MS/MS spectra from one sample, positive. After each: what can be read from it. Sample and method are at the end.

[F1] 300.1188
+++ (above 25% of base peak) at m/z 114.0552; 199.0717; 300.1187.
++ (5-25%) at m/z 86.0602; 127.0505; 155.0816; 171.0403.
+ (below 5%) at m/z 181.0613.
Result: Main product ions: 199.0717 C8H11N2O4+, 114.0552 C5H8NO2+. Ion C12H18N3O6+, likely [M+H]+ of C12H17N3O6; structure open. Class: Carboxylic acids and derivatives. It comes off at 366 s.

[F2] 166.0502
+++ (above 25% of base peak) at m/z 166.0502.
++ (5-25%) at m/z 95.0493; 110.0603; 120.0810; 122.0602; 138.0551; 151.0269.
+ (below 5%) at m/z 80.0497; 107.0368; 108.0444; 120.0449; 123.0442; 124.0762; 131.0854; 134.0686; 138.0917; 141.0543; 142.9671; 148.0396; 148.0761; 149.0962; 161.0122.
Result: Mass differences fit CO to 138.0551, HNCO to 123.0442, CO2 to 122.0602. Fragments: 110.0603 C6H8NO+, 95.0493 C6H7O+. Ion C8H8NO3+, likely [M+H]+ of C8H7NO3; structure open. It comes off at 362 s.
Candidates for C8H7NO3 [M+H]+, with the chance of each: Coixol, COc1ccc2nc(O)oc2c1 46%; 5-methoxy-3H-1,3-benzoxazol-2-one, COc1ccc2oc(=O)[nH]c2c1 11%; not listed 43%

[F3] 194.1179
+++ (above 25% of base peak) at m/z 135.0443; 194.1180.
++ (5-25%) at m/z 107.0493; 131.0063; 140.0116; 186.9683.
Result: Mass differences fit C3H9N to 135.0443. The ion is C11H16NO2+. This scan alone may not settle the call. It comes off at 363 s.

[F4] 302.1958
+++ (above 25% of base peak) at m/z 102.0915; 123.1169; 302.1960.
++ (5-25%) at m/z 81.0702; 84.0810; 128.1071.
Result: Main product ions: 123.1169 C9H15+, 102.0915 C5H12NO+. [M+H]+ of C15H27NO5; a weak lead is CC1(C)CC(OC(=O)CCC(=O)O)CC(C)(C)N1CCO or something close to it. It comes off at 367 s.
Candidates for C15H27NO5 [M+H]+, with the chance of each: CC1(C)CC(OC(=O)CCC(=O)O)CC(C)(C)N1CCO 36%; CC1(C)CC(O)CC(C)(C)N1CCOC(=O)CCC(=O)O 7%; CCON1C(C)(C)CC(OC(=O)CCC(=O)O)CC1(C)C 3%; not listed 54%

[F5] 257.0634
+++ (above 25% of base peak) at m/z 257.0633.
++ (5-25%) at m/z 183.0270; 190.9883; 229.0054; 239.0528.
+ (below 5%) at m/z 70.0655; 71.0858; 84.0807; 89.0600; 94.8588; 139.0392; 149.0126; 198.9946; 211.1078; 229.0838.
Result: Mass differences fit H2O to 239.0528. Best ion formula, uncertain: C9H14NaO7+. This scan alone may not settle the call. It comes off at 366 s.

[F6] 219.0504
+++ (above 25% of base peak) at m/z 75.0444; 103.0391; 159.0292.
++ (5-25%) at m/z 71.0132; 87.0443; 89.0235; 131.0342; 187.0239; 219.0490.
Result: Mass differences fit CH4O to 187.0239, C2H4O2 to 159.0292. Fragment formulas: 159.0292 C6H7O5+, 103.0391 C4H7O3+, 75.0444 C3H7O2+, 71.0132 C3H3O2+. Ion C8H11O7+, likely [M+H]+ of C8H10O7; structure open. It comes off at 364 s.

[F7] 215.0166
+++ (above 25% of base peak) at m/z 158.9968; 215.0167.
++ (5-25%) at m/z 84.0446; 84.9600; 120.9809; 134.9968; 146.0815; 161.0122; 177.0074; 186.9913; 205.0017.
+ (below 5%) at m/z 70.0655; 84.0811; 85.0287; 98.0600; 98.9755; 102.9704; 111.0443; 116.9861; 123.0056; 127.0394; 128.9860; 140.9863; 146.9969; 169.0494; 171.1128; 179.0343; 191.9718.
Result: Small ions: 85.0287 C4H5O2+. Formula: undetermined. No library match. It comes off at 372 s.

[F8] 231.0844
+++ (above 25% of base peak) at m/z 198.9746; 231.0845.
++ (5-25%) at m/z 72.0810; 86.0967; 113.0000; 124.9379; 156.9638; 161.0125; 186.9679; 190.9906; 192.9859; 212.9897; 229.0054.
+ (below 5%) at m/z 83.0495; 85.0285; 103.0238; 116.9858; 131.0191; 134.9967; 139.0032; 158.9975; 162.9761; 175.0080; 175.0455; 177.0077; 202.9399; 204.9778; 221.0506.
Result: Small ions: 72.0810 C4H10N+. Formula: undetermined. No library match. It comes off at 368 s.

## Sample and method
Study organism: Solanum lycopersicum
Acquired on: Q Exactive
Preparation in this study: Extraction with methanol-water (1:1), amitriptyline internal standard, Scherzo column, Q Exactive, positive electrospray ionization.
Extract: methanol-water (1:1)
Method: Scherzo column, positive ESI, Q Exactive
Material: soil
Title: Tomato Endophyte Positive Mode
Accession: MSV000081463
